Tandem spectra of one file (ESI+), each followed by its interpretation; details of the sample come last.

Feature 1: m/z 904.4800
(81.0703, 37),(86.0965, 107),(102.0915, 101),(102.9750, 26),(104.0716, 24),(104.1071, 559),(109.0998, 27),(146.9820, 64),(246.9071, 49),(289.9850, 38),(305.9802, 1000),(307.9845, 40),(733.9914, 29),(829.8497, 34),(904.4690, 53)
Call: By mass alone: 104.1071 C5H14NO+, 102.0915 C5H12NO+, 86.0965 C5H12N+. Often a marker: 104.1071 (choline); isomers are possible. Eluted at 19.6 min.

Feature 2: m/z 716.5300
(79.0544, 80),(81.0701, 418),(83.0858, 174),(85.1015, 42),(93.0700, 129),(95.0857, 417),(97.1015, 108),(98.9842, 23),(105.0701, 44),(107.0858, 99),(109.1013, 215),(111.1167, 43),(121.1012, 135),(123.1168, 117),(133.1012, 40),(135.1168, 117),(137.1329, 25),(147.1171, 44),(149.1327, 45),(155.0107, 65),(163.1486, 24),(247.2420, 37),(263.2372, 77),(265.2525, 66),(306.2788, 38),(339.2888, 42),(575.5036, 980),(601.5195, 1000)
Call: By mass alone: 135.1168 C10H15+, 123.1168 C9H15+, 121.1012 C9H13+, 109.1013 C8H13+, 107.0858 C8H11+, 97.1015 C7H13+, 95.0857 C7H11+, 93.0700 C7H9+, 83.0858 C6H11+, 81.0701 C6H9+, 79.0544 C6H7+. Eluted at 19.6 min.

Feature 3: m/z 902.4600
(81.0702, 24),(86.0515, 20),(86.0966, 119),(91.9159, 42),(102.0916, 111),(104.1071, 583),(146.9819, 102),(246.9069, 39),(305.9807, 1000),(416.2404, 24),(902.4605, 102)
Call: By mass alone: 104.1071 C5H14NO+, 102.0916 C5H12NO+, 86.0966 C5H12N+. Often a marker: 104.1071 (choline); isomers are possible. Eluted at 19.7 min.

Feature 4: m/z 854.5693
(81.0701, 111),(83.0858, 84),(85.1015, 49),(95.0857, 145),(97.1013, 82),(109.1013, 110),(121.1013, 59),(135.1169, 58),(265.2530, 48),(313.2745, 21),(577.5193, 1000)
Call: By mass alone: 135.1169 C10H15+, 121.1013 C9H13+, 109.1013 C8H13+, 97.1013 C7H13+, 95.0857 C7H11+, 83.0858 C6H11+, 81.0701 C6H9+. Eluted at 19.7 min.

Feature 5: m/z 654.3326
(147.1170, 106) (C11H15+),(337.0232, 194) (C11H15O8P2+),(393.0866, 116) (C15H23O8P2+),(433.7386, 21),(525.1806, 41) (C25H35O8P2+),(581.2419, 40) (C29H43O8P2+ loss of C4H11N),(628.7749, 22),(637.3055, 1000) (C33H51O8P2+ loss of NH3)
Call: [M+NH4]+ of C33H50O8P2; best candidate, uncertain: CC(C)(C)c1ccc(OP2(=O)OCC3(CO2)COP(=O)(Oc2ccc(C(C)(C)C)cc2C(C)(C)C)OC3)c(C(C)(C)C)c1. Eluted at 19.7 min.
Structure candidates for C33H50O8P2 [M+NH4]+, most likely first: 0.60 CC(C)(C)c1ccc(OP2(=O)OCC3(CO2)COP(=O)(Oc2ccc(C(C)(C)C)cc2C(C)(C)C)OC3)c(C(C)(C)C)c1 | 0.40 none of these

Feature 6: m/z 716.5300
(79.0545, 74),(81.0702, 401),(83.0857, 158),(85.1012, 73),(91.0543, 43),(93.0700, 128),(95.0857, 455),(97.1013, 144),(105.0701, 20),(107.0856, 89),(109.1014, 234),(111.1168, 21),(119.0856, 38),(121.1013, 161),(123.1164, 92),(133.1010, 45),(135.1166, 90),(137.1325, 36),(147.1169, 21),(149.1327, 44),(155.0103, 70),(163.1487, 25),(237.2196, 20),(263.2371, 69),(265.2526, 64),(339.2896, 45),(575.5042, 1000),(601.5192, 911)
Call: By mass alone: 135.1166 C10H15+, 123.1164 C9H15+, 121.1013 C9H13+, 109.1014 C8H13+, 107.0856 C8H11+, 97.1013 C7H13+, 95.0857 C7H11+, 93.0700 C7H9+, 85.1012 C6H13+, 83.0857 C6H11+, 81.0702 C6H9+, 79.0545 C6H7+. Eluted at 19.7 min.

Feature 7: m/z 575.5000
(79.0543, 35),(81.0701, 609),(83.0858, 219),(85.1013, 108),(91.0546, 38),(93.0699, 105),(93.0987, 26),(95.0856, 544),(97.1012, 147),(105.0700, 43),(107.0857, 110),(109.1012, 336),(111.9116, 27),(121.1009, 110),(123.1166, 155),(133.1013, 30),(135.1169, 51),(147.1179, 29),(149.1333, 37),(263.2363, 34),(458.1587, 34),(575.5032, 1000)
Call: By mass alone: 149.1333 C11H17+, 135.1169 C10H15+, 123.1166 C9H15+, 121.1009 C9H13+, 109.1012 C8H13+, 107.0857 C8H11+, 105.0700 C8H9+, 97.1012 C7H13+, 95.0856 C7H11+, 93.0699 C7H9+, 91.0546 C7H7+, 85.1013 C6H13+, 83.0858 C6H11+, 81.0701 C6H9+, 79.0543 C6H7+. Candidate ion formulas, none certain: C32H67N2O6+ 0.28. Eluted at 19.8 min.

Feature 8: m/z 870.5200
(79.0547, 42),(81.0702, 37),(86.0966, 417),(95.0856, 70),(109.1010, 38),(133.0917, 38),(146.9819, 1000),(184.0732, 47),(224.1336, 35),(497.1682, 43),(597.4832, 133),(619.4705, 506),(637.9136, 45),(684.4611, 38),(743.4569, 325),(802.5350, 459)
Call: By mass alone: 95.0856 C7H11+, 86.0966 C5H12N+. Eluted at 19.8 min.

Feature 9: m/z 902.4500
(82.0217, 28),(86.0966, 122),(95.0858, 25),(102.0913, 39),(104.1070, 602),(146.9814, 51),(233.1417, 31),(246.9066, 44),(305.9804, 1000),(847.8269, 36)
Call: By mass alone: 104.1070 C5H14NO+, 86.0966 C5H12N+. Often a marker: 104.1070 (choline); isomers are possible. Eluted at 19.8 min.

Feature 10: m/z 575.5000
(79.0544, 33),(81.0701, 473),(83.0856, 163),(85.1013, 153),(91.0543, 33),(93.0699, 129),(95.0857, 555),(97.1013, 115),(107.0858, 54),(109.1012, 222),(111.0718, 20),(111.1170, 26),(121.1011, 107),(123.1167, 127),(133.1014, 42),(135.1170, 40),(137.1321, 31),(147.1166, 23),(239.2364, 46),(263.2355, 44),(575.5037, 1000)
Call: By mass alone: 137.1321 C10H17+, 135.1170 C10H15+, 133.1014 C10H13+, 123.1167 C9H15+, 121.1011 C9H13+, 109.1012 C8H13+, 107.0858 C8H11+, 97.1013 C7H13+, 95.0857 C7H11+, 93.0699 C7H9+, 91.0543 C7H7+, 85.1013 C6H13+, 83.0856 C6H11+, 81.0701 C6H9+, 79.0544 C6H7+. Candidate ion formulas, none certain: C32H67N2O6+ 0.27. Eluted at 19.8 min.

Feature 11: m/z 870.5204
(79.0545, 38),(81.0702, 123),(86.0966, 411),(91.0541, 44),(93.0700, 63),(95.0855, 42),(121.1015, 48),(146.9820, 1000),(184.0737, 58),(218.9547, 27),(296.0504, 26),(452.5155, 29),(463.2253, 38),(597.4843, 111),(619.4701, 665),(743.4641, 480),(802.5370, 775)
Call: By mass alone: 93.0700 C7H9+, 86.0966 C5H12N+, 81.0702 C6H9+. Eluted at 19.9 min.

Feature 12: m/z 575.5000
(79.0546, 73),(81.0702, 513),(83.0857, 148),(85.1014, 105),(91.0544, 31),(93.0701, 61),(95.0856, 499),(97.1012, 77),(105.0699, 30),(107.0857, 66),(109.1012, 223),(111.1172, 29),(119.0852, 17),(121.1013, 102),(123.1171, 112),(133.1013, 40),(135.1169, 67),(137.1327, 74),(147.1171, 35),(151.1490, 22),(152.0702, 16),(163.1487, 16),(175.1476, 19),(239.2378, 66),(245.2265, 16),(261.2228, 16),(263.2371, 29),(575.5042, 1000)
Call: By mass alone: 147.1171 C11H15+, 137.1327 C10H17+, 135.1169 C10H15+, 133.1013 C10H13+, 123.1171 C9H15+, 121.1013 C9H13+, 111.1172 C8H15+, 109.1012 C8H13+, 107.0857 C8H11+, 105.0699 C8H9+, 97.1012 C7H13+, 95.0856 C7H11+, 93.0701 C7H9+, 91.0544 C7H7+, 85.1014 C6H13+, 83.0857 C6H11+, 81.0702 C6H9+, 79.0546 C6H7+. Candidate ion formulas, none certain: C32H67N2O6+ 0.47. Eluted at 19.9 min.

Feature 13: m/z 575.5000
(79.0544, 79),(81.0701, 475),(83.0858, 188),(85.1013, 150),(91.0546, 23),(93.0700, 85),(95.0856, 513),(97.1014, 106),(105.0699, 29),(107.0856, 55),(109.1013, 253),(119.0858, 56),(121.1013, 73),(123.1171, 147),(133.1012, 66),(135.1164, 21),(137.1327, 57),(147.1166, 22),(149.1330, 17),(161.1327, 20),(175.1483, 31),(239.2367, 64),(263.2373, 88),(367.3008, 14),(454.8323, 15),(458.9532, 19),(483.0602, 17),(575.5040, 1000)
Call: By mass alone: 137.1327 C10H17+, 133.1012 C10H13+, 123.1171 C9H15+, 121.1013 C9H13+, 119.0858 C9H11+, 109.1013 C8H13+, 107.0856 C8H11+, 105.0699 C8H9+, 97.1014 C7H13+, 95.0856 C7H11+, 93.0700 C7H9+, 85.1013 C6H13+, 83.0858 C6H11+, 81.0701 C6H9+, 79.0544 C6H7+. Candidate ion formulas, none certain: C32H67N2O6+ 0.45. Eluted at 19.9 min.

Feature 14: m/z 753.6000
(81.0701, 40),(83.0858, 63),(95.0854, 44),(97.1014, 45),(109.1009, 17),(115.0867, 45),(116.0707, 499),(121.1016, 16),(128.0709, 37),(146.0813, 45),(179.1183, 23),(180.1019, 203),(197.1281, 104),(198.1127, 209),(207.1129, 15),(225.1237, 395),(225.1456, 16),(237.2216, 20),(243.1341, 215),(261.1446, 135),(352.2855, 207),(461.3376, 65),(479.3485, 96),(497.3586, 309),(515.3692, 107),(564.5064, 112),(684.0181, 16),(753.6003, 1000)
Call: Candidate ion formulas, none certain: C43H81N2O8+ 0.50. Under C43H81N2O8+: fragment formulas: 515.3692 C27H51N2O7+, 497.3586 C27H49N2O6+, 479.3485 C27H47N2O5+, 352.2855 C21H38NO3+, 261.1446 C11H21N2O5+, 243.1341 C11H19N2O4+, 237.2216 C16H29O+, 225.1237 C11H17N2O3+, 198.1127 C10H16NO3+, 197.1281 C10H17N2O2+, 180.1019 C10H14NO2+, 179.1183 C10H15N2O+, 146.0813 C6H12NO3+, 128.0709 C6H10NO2+, 116.0707 C5H10NO2+, 115.0867 C5H11N2O+, 97.1014 C7H13+, 95.0854 C7H11+, 83.0858 C6H11+, 81.0701 C6H9+. Eluted at 19.9 min.

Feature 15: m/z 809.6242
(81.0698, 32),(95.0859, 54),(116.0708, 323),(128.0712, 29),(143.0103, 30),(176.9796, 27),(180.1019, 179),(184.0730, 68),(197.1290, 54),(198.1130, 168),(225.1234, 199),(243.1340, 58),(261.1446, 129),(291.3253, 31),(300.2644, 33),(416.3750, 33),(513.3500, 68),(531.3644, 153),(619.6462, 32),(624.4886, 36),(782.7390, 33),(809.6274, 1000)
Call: By mass alone: 128.0712 C6H10NO2+, 116.0708 C5H10NO2+, 95.0859 C7H11+, 81.0698 C6H9+. Eluted at 20.0 min.

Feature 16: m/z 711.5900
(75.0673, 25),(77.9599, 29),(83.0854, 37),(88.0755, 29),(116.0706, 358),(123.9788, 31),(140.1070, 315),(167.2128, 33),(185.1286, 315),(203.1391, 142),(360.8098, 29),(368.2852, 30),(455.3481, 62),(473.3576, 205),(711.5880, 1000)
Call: By mass alone: 116.0706 C5H10NO2+, 88.0755 C4H10NO+, 83.0854 C6H11+. Candidate ion formulas, none certain: C41H79N2O7+ 0.28. Eluted at 20.0 min.

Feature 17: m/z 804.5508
(79.0544, 27),(81.0701, 125) (C6H9+),(83.0858, 22),(86.0966, 431) (C5H12N+),(91.0544, 21),(93.0699, 45) (C7H9+),(95.0856, 109) (C7H11+),(107.0855, 29),(109.1013, 52) (C8H13+),(121.1013, 31),(123.1170, 26),(146.9819, 1000) (C2H5NaO4P+),(465.2385, 37),(599.5039, 111),(621.4857, 603),(745.4780, 297) (C41H71NaO8P+ loss of C3H9N),(804.5520, 268) (C44H80NNaO8P+ precursor)
Call: A weak lead: PC 36:4, C44H80NO8P, [M+Na]+. Eluted at 20.0 min.

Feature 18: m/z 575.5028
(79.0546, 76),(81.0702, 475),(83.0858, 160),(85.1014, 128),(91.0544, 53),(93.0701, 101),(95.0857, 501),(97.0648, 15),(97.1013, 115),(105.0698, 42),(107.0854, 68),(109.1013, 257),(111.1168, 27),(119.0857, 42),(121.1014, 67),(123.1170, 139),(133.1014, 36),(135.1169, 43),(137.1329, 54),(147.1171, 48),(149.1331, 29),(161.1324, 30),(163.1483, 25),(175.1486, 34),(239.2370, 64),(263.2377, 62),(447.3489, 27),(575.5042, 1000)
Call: Candidate ion formulas, none certain: C37H67O4+ 0.88. Under C37H67O4+: fragments: 447.3489 C28H47O4+, 263.2377 C18H31O+, 239.2370 C16H31O+, 175.1486 C13H19+, 163.1483 C12H19+, 161.1324 C12H17+, 149.1331 C11H17+, 147.1171 C11H15+, 137.1329 C10H17+, 135.1169 C10H15+, 133.1014 C10H13+, 123.1170 C9H15+, 121.1014 C9H13+, 119.0857 C9H11+, 111.1168 C8H15+, 109.1013 C8H13+, 107.0854 C8H11+, 105.0698 C8H9+, 97.1013 C7H13+, 95.0857 C7H11+, 93.0701 C7H9+, 91.0544 C7H7+, 85.1014 C6H13+, 83.0858 C6H11+, 81.0702 C6H9+, 79.0546 C6H7+. Eluted at 20.0 min.

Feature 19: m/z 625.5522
(83.0857, 29),(95.0857, 20),(97.0762, 24),(97.1013, 27),(115.0867, 1000) (C5H11N2O+),(116.0707, 104) (C5H10NO2+),(133.0971, 33),(141.0659, 35),(237.2218, 58) (C16H29O+),(305.2948, 25),(333.2901, 73) (C21H37N2O+),(351.3010, 335) (C21H39N2O2+),(352.2853, 90) (C21H38NO3+),(369.3115, 179) (C21H41N2O3+),(371.3276, 24),(387.3233, 23),(607.5426, 39),(625.5523, 247) (C37H73N2O5+ precursor)
Call: [M+H]+ of C37H72N2O5; a weak lead is CCCCCCCCCCCCCCCC(=O)OC(CCCCCCCCCCCCC)CC(=O)NC(CCCN)C(=O)O or something close to it. Likely class: Carboxylic acids and derivatives. Eluted at 20.0 min.
Structure candidates for C37H72N2O5 [M+H]+, most likely first: 0.42 CCCCCCCCCCCCCCCC(=O)OC(CCCCCCCCCCCCC)CC(=O)NC(CCCN)C(=O)O | 0.04 CCCCCCCCCCCCCCCC(=O)OC(CCCCCCCC)CCCCCCC(=O)NC(CCCN)C(=O)O | 0.54 none of these

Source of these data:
Sample origin: Serratia plymuthica
Acquired on: Q-Exactive
Preparation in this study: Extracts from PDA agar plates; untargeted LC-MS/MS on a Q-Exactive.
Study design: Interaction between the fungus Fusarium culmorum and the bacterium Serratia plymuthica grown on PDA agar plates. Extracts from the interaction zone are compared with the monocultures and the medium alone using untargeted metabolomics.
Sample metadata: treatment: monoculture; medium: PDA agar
Title: Fusarium - Serratia Interaction
